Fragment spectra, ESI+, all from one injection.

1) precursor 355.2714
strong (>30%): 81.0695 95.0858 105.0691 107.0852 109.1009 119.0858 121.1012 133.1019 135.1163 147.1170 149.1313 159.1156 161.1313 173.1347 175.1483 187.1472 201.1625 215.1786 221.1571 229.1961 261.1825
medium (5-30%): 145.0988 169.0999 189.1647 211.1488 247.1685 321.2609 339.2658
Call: By mass alone: 147.1170 C11H15+, 135.1163 C10H15+, 133.1019 C10H13+, 121.1012 C9H13+, 119.0858 C9H11+, 109.1009 C8H13+, 107.0852 C8H11+, 105.0691 C8H9+, 95.0858 C7H11+, 81.0695 C6H9+. No formula scored well. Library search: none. tR 6.0 min.

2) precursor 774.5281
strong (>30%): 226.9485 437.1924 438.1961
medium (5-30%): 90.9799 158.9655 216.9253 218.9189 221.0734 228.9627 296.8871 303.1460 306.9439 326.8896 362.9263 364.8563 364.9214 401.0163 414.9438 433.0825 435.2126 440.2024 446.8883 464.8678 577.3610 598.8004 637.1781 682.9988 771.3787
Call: A weak lead: PS 35:2, C41H76NO10P, [M+H]+. tR 6.2 min.
Annotated peaks: 435.2126 C20H36O8P+; 437.1924 C19H34O9P+

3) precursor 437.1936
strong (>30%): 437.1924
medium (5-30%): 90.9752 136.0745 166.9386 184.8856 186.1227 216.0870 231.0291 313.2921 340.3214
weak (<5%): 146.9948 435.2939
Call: Tentative composition C24H30NaO6+. A better scan would help confirm this. tR 6.2 min.

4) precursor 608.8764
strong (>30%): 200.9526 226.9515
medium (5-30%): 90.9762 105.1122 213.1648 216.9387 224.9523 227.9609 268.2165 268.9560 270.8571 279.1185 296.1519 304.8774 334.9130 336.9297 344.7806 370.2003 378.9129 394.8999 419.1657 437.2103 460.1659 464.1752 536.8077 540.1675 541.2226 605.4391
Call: Reads as inorganic or metal-containing ion. A better scan would help confirm this. tR 6.4 min.

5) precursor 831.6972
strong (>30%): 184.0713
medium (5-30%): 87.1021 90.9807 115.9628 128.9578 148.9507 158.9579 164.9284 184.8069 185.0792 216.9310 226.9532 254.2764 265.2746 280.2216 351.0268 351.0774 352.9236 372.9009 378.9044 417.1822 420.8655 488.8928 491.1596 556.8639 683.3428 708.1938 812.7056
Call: Tentative composition C47H96N2O7P+. A better scan would help confirm this. tR 6.4 min.

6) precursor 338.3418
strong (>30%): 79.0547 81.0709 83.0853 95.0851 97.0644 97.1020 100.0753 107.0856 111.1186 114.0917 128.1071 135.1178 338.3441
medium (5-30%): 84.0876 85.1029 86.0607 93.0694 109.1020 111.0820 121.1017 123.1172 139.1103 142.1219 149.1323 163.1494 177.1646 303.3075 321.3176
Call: C22H44NO+; most likely C22H43NO as [M+H]+. No structure assigned. Likely class: Fatty Acyls. tR 6.4 min.
Annotated peaks: 79.0547 C6H7+; 83.0853 C6H11+; 86.0607 C4H8NO+; 93.0694 C7H9+; 95.0851 C7H11+; 97.0644 C6H9O+; 97.1020 C7H13+; 100.0753 C5H10NO+; 107.0856 C8H11+; 109.1020 C8H13+; 114.0917 C6H12NO+; 121.1017 C9H13+; 123.1172 C9H15+; 128.1071 C7H14NO+; 142.1219 C8H16NO+ (loss of C14H28); 149.1323 C11H17+ (loss of C11H27NO); 177.1646 C13H21+ (loss of C9H23NO); 338.3441 C22H44NO+ (precursor)

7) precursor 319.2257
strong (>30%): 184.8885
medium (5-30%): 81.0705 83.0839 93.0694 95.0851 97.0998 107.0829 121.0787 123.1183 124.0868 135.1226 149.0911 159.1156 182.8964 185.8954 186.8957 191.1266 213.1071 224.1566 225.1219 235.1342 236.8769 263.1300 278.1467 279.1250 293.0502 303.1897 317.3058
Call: The ion is C18H32NaO3+. This ion alone may not settle the call. Some main peaks are unassigned, so the spectrum may be mixed. tR 6.6 min.

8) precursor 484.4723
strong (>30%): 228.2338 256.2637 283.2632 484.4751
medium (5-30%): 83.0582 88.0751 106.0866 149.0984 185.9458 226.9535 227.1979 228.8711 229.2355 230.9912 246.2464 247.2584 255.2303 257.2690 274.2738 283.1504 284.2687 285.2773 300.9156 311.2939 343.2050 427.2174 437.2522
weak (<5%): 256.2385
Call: The ion is C30H62NO3+. A better scan would help confirm this. tR 6.6 min.
Annotated peaks: 88.0751 C4H10NO+; 106.0866 C4H12NO2+; 255.2303 C16H31O2+; 256.2637 C16H34NO+; 274.2738 C16H36NO2+; 283.2632 C18H35O2+; 285.2773 C18H37O2+ (loss of C12H25NO); 311.2939 C20H39O2+ (loss of C10H23NO); 484.4751 C30H62NO3+ (precursor)

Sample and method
Mass spectrometer: maXis
Sample metadata: strain: Propionibacterium acnes HL063PA2; extract: methanol; method: polar C18 reverse phase, positive ESI, maXis Q-ToF; medium: fecal culture medium with bile salts; time: 72 h anaerobic incubation; run type: medium control
Study: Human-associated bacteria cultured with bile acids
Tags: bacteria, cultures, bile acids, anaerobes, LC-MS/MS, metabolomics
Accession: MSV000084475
